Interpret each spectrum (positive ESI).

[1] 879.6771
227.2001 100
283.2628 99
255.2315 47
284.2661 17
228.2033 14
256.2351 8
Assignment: Tentatively CCCCCCCCCCCCCCCC(=O)OCCOCCOCCOCCOCCOCCOCCOCCOCCOCCOC(=O)CCCCCCCCCCC or a related isomer (C48H94O13, [M+H]+). It comes off at 491 s.
Assigned peaks: 227.2001: C14H27O2+; 255.2315: C16H31O2+; 283.2628: C18H35O2+

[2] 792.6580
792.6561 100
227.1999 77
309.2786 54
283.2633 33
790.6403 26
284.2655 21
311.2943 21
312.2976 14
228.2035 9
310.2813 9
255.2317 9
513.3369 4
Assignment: Best ion formula, uncertain: C44H90NO10+. It comes off at 515 s.
Assigned peaks: 227.1999: C14H27O2+; 255.2317: C16H31O2+; 283.2633: C18H35O2+; 309.2786: C20H37O2+; 311.2943: C20H39O2+; 792.6561: C44H90NO10+ precursor
Chance of each structure for C44H86O10 [M+NH4]+: CCCCCCCCCCCCCCCCCC(=O)OCCOCCOCCOCCOCCOCCOCCOC(=O)CCCCCCCCCCC: 0.30; other: 0.70

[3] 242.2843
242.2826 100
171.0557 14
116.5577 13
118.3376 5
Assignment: Best ion formula, uncertain: C16H36N+. A better scan would help confirm this. It comes off at 538 s.

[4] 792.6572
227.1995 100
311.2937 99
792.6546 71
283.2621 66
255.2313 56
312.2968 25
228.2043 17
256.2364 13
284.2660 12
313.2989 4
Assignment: Tentatively CCCCCCCCCCCCCCCCCC(=O)OCCOCCOCCOCCOCCOCCOCCOC(=O)CCCCCCCCCCC or a related isomer (C44H86O10, [M+NH4]+). Class: Glycerolipids. It comes off at 545 s.
Assigned peaks: 227.1995: C14H27O2+; 255.2313: C16H31O2+; 283.2621: C18H35O2+; 311.2937: C20H39O2+; 792.6546: C44H90NO10+ precursor
Chance of each structure for C44H86O10 [M+NH4]+: CCCCCCCCCCCCCCCCCC(=O)OCCOCCOCCOCCOCCOCCOCCOC(=O)CCCCCCCCCCC: 0.58; other: 0.42

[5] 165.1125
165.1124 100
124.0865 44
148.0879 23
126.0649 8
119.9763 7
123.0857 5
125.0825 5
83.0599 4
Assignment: Ion formula C8H13N4+; adduct and structure open. A better scan would help confirm this. It comes off at 607 s.
Assigned peaks: 83.0599: C4H7N2+ (loss of C4H6N2); 124.0865: C6H10N3+ (loss of C2H3N); 125.0825: C5H9N4+ (loss of C3H4); 165.1124: C8H13N4+ precursor

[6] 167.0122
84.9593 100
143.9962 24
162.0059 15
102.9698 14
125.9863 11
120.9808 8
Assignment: Likely inorganic or metal-containing ion. It comes off at 616 s.

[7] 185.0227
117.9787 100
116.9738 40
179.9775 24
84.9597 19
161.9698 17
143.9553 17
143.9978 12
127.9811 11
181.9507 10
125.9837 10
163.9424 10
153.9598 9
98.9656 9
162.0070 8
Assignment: Likely inorganic or metal-containing ion. It comes off at 618 s.

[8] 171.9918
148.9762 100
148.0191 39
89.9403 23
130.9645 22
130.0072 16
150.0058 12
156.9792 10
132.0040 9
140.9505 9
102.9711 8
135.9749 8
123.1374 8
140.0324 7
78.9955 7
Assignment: Likely inorganic or metal-containing ion. It comes off at 630 s.

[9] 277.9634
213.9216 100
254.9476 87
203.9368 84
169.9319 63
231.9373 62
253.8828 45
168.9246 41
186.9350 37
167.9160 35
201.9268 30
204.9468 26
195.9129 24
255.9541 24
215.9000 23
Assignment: Likely inorganic or metal-containing ion. It comes off at 642 s.

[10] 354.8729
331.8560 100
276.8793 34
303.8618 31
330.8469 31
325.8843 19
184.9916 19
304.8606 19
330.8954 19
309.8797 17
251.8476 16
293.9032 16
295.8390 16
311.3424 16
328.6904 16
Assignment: Likely inorganic or metal-containing ion. It comes off at 643 s.

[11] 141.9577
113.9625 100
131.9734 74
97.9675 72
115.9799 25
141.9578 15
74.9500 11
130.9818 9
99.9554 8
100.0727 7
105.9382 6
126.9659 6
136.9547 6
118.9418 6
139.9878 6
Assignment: Likely inorganic or metal-containing ion. It comes off at 670 s.

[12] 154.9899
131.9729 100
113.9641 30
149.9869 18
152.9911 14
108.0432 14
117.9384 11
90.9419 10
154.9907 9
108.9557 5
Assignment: Likely inorganic or metal-containing ion. It comes off at 677 s.

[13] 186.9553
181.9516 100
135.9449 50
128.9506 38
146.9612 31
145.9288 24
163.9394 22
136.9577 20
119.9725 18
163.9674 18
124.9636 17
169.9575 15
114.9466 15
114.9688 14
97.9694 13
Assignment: Likely inorganic or metal-containing ion. It comes off at 679 s.

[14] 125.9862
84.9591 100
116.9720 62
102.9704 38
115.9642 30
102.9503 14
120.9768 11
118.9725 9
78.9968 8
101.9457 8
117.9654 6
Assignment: Likely inorganic or metal-containing ion. It comes off at 764 s.

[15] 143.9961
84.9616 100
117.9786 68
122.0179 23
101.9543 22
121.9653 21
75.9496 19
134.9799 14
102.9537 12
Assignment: Likely inorganic or metal-containing ion. It comes off at 766 s.

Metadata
Species: Homo sapiens
Mass spectrometer: maXis
Treatment: diet with fewer than 10 types of plants
Method: maXis QTOF LC-MS
Study: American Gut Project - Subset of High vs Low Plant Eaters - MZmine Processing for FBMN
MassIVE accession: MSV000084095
